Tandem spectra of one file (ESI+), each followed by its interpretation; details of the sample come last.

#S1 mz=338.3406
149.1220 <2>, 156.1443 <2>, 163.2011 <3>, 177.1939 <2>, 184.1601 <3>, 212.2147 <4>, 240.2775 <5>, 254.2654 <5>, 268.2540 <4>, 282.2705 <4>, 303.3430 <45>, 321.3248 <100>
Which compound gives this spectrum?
Ion formula probably C22H44NO+. This scan alone may not settle the call. Some main peaks are unassigned, so the spectrum may be mixed. tR 14.1 min.

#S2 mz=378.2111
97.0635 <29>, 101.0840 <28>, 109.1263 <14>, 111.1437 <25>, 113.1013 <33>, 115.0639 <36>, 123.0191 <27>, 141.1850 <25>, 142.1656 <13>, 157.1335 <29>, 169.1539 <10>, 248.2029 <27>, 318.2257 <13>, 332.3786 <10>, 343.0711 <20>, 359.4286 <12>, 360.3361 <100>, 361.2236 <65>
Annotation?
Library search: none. No confident formula. By mass alone: 157.1335 C8H17N2O+, 123.0191 C5H3N2O2+. tR 14.8 min.

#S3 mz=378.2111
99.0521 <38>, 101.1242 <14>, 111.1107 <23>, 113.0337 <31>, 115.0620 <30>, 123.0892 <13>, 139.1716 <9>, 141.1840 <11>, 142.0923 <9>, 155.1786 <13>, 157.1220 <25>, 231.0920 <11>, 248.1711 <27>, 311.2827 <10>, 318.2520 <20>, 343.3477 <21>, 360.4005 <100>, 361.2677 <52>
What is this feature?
Ion formula probably C17H32NO8+. This scan alone may not settle the call. tR 13.6 min.

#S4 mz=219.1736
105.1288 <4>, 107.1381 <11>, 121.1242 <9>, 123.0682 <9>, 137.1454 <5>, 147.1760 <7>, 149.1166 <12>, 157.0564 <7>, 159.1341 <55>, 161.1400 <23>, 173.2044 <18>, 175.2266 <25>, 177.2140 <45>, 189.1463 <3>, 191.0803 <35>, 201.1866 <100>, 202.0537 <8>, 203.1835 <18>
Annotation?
Ion formula probably C15H23O+. This scan alone may not settle the call. tR 14.7 min.

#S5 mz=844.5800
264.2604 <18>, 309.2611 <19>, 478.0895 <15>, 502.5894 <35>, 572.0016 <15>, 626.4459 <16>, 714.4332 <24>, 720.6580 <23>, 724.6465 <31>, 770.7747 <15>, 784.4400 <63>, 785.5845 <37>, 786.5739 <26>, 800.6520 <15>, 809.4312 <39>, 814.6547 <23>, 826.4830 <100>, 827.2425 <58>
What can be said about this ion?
Ion formula probably C49H83NO8P+. This scan alone may not settle the call. tR 14.6 min.

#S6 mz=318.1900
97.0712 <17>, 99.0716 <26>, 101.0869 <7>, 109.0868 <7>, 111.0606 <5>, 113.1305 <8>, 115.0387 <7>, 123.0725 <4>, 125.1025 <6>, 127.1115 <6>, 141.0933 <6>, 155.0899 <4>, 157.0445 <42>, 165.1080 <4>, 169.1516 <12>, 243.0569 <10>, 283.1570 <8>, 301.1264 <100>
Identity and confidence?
Ion formula C15H28NO6+; adduct and structure open. This scan alone may not settle the call. Some main peaks are unassigned, so the spectrum may be mixed. tR 14.9 min.

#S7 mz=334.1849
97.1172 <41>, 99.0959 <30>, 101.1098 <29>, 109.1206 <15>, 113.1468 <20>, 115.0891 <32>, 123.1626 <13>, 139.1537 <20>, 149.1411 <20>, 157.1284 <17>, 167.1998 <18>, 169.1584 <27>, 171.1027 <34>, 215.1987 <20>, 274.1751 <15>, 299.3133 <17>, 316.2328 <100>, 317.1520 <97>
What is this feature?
Ion formula probably C15H28NO7+. This scan alone may not settle the call. tR 13.8 min.

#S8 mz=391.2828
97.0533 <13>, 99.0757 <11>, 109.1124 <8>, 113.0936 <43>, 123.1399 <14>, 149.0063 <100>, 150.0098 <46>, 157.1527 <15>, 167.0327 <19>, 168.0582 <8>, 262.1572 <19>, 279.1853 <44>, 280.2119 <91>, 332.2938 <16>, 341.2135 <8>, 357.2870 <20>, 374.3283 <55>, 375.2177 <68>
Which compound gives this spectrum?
Ion formula probably C24H39O4+. Some main peaks are unassigned, so the spectrum may be mixed. tR 13.6 min.

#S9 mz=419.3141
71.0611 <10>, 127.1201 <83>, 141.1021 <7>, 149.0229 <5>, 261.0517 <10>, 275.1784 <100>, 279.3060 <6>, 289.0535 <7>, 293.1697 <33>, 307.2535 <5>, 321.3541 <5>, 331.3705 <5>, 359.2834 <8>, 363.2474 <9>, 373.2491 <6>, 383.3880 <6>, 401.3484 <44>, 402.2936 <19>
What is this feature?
Ion formula C26H43O4+; adduct and structure open. This scan alone may not settle the call. Some main peaks are unassigned, so the spectrum may be mixed. tR 13.5 min.

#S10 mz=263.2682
104.9919 <7>, 132.1380 <100> <C7H18NO+>, 137.0959 <2>, 146.1539 <2>, 203.1066 <2>, 217.1584 <2>, 245.1166 <2>, 245.1526 <4>, 245.2253 <3>
Annotation?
Ion formula probably C14H35N2O2+. Confidence 0.74. tR 14.9 min.

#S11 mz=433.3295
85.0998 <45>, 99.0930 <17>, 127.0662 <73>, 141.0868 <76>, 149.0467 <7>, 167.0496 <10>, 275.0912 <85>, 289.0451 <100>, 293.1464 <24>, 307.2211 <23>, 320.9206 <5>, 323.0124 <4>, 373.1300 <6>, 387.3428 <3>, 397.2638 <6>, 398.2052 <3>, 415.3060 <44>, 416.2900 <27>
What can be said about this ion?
Ion formula probably C27H45O4+. This scan alone may not settle the call. Some main peaks are unassigned, so the spectrum may be mixed. tR 14.7 min.

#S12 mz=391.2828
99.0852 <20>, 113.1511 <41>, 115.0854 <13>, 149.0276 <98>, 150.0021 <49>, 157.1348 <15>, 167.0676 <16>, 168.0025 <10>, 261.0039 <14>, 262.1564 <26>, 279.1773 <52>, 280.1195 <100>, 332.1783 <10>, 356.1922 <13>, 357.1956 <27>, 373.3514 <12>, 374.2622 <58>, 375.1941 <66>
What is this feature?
Ion formula probably C24H39O4+. Some main peaks are unassigned, so the spectrum may be mixed. tR 14.9 min.

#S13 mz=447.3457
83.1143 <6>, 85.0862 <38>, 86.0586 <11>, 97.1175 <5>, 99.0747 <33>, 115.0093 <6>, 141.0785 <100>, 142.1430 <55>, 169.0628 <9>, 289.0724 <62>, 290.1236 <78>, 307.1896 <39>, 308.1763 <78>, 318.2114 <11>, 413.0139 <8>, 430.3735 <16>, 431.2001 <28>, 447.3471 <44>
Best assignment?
Ion formula probably C28H47O4+. This scan alone may not settle the call. Some main peaks are unassigned, so the spectrum may be mixed. tR 15.2 min.

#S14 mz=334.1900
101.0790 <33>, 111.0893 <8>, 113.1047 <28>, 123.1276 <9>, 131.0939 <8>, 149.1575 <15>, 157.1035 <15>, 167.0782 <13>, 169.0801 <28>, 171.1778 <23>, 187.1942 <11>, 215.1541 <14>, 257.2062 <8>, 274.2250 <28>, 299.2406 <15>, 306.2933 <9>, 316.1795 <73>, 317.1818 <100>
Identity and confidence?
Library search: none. No confident formula. Neutral losses: H2O to 316.1795. tR 14.0 min.

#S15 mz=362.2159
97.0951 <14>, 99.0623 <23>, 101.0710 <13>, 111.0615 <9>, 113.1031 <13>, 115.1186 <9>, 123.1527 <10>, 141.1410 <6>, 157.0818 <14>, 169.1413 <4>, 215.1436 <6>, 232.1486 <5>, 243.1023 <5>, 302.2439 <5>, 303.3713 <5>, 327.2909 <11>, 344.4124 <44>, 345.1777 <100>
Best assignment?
Ion formula C17H32NO7+; adduct and structure open. This scan alone may not settle the call. tR 14.3 min.

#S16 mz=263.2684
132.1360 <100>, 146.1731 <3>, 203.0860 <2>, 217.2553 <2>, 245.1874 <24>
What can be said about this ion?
Ion formula probably C14H35N2O2+. This scan alone may not settle the call. Some main peaks are unassigned, so the spectrum may be mixed. tR 13.6 min.

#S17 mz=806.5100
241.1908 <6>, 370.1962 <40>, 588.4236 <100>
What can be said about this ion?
Ion formula probably C46H74NNaO7P+. Another ion of the same compound would help confirm this. tR 14.6 min.

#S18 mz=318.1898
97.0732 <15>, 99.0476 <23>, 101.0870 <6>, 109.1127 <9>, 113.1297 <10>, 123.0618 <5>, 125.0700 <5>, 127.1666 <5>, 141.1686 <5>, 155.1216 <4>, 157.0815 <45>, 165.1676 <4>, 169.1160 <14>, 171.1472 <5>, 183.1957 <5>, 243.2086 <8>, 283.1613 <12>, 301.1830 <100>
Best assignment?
Ion formula C15H28NO6+; adduct and structure open. This scan alone may not settle the call. Some main peaks are unassigned, so the spectrum may be mixed. tR 14.2 min.

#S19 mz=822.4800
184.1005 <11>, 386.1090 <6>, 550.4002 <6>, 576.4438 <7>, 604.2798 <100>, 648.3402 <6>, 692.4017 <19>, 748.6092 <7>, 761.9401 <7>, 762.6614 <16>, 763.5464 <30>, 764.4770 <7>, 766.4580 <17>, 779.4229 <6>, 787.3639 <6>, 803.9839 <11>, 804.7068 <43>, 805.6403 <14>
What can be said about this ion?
Ion formula probably C48H69KN3O6+. Another ion of the same compound would help confirm this. tR 14.6 min.

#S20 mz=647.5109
184.0160 <100> <C7H7NO3P+>, 629.5407 <11>
Identity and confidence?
Likely formula C35H71N2O6P ([M+H]+, ion C35H72N2O6P+). Class: Sphingolipids. This scan alone may not settle the call. Confidence 0.90. tR 13.7 min.

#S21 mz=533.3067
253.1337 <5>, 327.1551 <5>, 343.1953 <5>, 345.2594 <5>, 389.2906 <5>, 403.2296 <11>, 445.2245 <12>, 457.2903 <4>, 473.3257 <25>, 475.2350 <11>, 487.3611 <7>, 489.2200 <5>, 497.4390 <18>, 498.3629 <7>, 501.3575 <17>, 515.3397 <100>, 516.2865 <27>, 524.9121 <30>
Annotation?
Ion formula probably C28H46NaO8+. This scan alone may not settle the call. tR 13.4 min.

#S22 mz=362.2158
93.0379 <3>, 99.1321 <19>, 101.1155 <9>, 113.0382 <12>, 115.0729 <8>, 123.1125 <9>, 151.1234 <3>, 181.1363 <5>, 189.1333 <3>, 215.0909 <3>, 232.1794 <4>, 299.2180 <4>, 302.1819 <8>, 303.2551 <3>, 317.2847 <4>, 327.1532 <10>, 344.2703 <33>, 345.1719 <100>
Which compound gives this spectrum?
Ion formula C17H32NO7+; adduct and structure open. This scan alone may not settle the call. tR 14.8 min.

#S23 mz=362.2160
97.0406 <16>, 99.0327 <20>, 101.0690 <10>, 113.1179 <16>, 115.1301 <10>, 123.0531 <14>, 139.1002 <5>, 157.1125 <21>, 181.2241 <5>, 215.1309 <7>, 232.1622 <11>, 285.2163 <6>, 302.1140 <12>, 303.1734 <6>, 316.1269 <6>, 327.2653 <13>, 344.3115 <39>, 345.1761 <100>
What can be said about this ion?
Ion formula C17H32NO7+; adduct and structure open. This scan alone may not settle the call. tR 13.5 min.

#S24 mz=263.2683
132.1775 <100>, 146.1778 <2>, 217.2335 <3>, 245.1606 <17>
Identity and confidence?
Ion formula probably C14H35N2O2+. This scan alone may not settle the call. Some main peaks are unassigned, so the spectrum may be mixed. tR 14.2 min.

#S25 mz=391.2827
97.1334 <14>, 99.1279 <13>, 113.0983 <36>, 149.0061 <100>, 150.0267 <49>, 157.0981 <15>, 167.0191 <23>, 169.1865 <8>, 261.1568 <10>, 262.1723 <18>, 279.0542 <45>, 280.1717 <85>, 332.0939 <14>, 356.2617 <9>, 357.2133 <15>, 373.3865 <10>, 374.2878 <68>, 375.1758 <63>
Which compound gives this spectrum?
Ion formula probably C24H39O4+. Some main peaks are unassigned, so the spectrum may be mixed. tR 14.3 min.

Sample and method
Species: Homo sapiens
Acquired on: LTQ Velos ETD
Method: LC-MS/MS lipidomics positive mode
Clinical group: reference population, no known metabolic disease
Material: blood plasma
Dataset: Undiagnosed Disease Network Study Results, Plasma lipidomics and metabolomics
